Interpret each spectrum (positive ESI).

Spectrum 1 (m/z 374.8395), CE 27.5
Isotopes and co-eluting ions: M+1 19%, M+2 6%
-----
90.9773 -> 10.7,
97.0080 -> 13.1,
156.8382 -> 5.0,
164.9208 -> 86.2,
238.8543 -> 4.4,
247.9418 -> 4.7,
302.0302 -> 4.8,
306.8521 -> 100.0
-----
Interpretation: Reads as inorganic or metal-containing ion. Confidence 0.80. Elutes at 17 s.

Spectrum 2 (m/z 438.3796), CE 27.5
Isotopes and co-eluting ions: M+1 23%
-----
63.0087 -> 8.0 <CH3O3+>,
89.0604 -> 66.3,
90.9773 -> 18.6,
97.0071 -> 29.7,
107.0707 -> 9.2 <C4H11O3+>,
133.0863 -> 100.0,
164.9208 -> 40.5,
177.1126 -> 15.7,
195.1236 -> 8.5 <C8H19O5+>,
207.8456 -> 9.2,
222.8341 -> 9.1,
232.9087 -> 11.2,
234.9040 -> 12.2,
239.1493 -> 55.2 <C10H23O6+>,
264.2367 -> 8.9,
342.6848 -> 9.6,
384.4682 -> 8.0
-----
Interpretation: Ion C23H52NO6+, likely [M+NH4]+ of C23H48O6; structure open. Class: Organooxygen compounds. Confidence 0.80. Elutes at 17 s.
Structure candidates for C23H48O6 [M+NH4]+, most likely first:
2-[2-[2-[2-(2-tridecoxyethoxy)ethoxy]ethoxy]ethoxy]ethanol, CCCCCCCCCCCCCOCCOCCOCCOCCOCCO: 14%
CCCCCCCCCCCC(C)OCCOCCOCCOCCOCCO (in silico): 8%
something else: 78%

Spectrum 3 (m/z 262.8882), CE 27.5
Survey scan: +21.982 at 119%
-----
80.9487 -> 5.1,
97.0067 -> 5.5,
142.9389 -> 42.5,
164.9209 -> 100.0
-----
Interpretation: Reads as inorganic or metal-containing ion. Confidence 0.80. Elutes at 18 s.

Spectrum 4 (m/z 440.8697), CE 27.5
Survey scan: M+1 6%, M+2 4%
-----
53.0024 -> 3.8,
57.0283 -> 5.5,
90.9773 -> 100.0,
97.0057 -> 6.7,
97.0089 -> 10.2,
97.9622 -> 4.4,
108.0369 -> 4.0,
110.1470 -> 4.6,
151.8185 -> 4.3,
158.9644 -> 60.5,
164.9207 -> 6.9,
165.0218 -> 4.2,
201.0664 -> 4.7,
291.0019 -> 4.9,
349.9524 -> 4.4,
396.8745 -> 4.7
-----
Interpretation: Reads as inorganic or metal-containing ion. Confidence 0.80. Elutes at 18 s.

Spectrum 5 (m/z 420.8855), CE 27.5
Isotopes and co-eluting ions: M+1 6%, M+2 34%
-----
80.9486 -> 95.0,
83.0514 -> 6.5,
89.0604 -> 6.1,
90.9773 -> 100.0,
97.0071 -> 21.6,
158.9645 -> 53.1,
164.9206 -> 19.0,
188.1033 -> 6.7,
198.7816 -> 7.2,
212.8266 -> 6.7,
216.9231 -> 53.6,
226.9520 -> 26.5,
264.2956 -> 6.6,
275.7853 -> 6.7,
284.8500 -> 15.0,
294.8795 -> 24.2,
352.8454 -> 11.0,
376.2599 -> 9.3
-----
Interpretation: Reads as inorganic or metal-containing ion. Confidence 0.80. Elutes at 18 s.

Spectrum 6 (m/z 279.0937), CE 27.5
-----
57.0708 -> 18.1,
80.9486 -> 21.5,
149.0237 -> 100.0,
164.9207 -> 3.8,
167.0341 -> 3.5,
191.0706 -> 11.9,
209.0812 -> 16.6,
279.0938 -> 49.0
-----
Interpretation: Ion formula probably C18H16OP+. The call may need more than this one scan. Much of the strong signal is not assigned to this ion. The spectrum may be mixed. Elutes at 18 s.

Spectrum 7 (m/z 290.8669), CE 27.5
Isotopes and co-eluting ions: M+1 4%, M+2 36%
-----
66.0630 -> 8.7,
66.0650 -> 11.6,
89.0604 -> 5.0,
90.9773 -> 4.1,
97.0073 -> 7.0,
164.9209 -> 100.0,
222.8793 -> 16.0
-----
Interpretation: Reads as inorganic or metal-containing ion. Confidence 0.80. Elutes at 19 s.

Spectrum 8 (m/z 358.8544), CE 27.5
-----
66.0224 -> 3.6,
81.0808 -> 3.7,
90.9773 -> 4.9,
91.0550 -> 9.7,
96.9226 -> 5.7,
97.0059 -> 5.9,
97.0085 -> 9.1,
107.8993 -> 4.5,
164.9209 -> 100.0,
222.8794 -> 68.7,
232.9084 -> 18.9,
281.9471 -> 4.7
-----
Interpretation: Reads as inorganic or metal-containing ion. Confidence 0.80. The spectrum may be mixed. Elutes at 20 s.

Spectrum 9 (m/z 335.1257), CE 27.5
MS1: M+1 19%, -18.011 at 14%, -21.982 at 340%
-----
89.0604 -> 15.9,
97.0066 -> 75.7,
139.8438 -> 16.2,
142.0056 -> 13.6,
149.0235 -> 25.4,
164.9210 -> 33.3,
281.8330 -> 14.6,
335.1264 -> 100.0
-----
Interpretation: The ion is C19H20NaO4+. Another ion of the same compound would help confirm this. Elutes at 20 s.

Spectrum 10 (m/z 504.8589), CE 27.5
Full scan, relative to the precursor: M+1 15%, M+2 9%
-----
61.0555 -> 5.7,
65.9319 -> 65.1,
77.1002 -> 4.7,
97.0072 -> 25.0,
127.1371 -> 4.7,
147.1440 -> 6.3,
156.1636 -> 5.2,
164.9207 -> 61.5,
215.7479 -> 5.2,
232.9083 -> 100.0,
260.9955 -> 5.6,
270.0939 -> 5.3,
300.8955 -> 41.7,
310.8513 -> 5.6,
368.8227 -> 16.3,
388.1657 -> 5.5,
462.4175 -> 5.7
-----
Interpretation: Reads as inorganic or metal-containing ion. Confidence 0.80. Elutes at 20 s.

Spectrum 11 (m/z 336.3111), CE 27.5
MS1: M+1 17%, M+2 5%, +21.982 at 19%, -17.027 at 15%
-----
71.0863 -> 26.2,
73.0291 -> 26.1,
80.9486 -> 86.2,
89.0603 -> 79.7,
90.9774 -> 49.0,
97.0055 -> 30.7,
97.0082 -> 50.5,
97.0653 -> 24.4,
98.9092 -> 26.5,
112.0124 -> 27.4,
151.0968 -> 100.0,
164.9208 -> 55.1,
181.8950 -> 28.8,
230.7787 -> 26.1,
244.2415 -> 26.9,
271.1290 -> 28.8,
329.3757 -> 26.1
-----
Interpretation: The ion is C18H42NO4+. A better scan would help confirm this. Much of the strong signal is not assigned to this ion. Elutes at 21 s.

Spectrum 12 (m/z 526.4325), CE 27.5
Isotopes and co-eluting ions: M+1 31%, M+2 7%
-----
59.9131 -> 10.0,
66.9954 -> 9.3,
86.0950 -> 10.4,
87.0447 -> 13.3 <C4H7O2+>,
89.0604 -> 97.4,
96.0574 -> 10.2,
97.0066 -> 34.1,
128.9538 -> 18.2,
133.0862 -> 100.0,
177.1124 -> 33.6,
395.1559 -> 12.0
-----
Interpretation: Ion C27H60NO8+, likely [M+NH4]+ of C27H56O8; structure open. Class: Organooxygen compounds. Confidence 0.89. Elutes at 21 s.
Structure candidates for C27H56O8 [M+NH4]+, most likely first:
CCCCCCCCCCCCCOCCOCCOCCOCCOCCOCCOCCO: 27%
CC(C)CCCCCCCCCCOCCOCCOCCOCCOCCOCCOCCO: 7%
CCCCCCCCCCCC(C)OCCOCCOCCOCCOCCOCCOCCO (in silico): 4%
something else: 62%

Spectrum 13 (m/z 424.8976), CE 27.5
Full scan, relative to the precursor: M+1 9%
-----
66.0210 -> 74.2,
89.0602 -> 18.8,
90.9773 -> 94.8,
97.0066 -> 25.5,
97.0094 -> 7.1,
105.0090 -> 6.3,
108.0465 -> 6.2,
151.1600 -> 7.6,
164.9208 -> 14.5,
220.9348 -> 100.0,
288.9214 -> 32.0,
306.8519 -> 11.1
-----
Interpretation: Reads as inorganic or metal-containing ion. Confidence 0.80. Elutes at 21 s.

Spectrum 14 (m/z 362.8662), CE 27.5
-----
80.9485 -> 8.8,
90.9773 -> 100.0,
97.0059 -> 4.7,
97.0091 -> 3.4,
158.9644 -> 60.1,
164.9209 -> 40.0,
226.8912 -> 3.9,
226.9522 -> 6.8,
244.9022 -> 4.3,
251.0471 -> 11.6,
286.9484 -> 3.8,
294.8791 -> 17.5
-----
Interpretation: Reads as inorganic or metal-containing ion. Confidence 0.80. The spectrum may be mixed. Elutes at 21 s.

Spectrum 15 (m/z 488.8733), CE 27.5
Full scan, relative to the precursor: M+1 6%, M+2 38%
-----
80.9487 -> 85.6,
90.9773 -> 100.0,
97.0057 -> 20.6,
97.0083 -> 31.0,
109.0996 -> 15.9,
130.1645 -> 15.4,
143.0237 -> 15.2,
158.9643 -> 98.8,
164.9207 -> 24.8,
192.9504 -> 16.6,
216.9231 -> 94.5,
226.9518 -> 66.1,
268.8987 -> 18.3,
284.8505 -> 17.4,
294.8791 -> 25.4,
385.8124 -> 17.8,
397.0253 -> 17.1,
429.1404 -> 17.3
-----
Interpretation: Reads as inorganic or metal-containing ion. Confidence 0.80. Elutes at 22 s.

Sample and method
Source: Homo sapiens
Acquired on: Thermo Q Exactive Orbitrap
Study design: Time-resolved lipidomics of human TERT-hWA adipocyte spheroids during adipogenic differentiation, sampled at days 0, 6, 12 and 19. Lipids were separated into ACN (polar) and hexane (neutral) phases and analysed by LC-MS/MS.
This injection: strain: TERT-hWA; extract: ACN phase; time: day 0; material: Adipocyte spheroids; treatment: adipogenic differentiation cocktail; method: ACN phase; reversed phase C18; positive mode
Dataset: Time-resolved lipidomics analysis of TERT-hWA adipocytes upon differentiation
